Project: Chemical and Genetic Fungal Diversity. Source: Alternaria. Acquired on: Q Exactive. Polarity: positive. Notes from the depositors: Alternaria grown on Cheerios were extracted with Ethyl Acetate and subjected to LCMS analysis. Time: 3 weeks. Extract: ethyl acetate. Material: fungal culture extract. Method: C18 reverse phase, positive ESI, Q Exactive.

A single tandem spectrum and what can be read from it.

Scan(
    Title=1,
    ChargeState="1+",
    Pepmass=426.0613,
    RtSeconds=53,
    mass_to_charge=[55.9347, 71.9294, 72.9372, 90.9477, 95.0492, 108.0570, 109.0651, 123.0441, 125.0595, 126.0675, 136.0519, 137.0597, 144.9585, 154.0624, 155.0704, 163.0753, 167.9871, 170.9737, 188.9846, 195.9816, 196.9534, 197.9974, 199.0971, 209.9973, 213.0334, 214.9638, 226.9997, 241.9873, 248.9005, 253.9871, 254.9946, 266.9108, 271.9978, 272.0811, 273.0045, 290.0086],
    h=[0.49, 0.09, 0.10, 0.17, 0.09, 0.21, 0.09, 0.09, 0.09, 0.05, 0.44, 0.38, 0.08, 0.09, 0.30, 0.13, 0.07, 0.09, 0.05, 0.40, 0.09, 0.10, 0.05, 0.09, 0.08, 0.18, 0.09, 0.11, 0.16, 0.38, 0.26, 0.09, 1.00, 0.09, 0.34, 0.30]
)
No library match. No confident formula. Small ions: 155.0704 C8H11O3+, 125.0595 C7H9O2+, 123.0441 C7H7O2+, 109.0651 C7H9O+, 95.0492 C6H7O+.
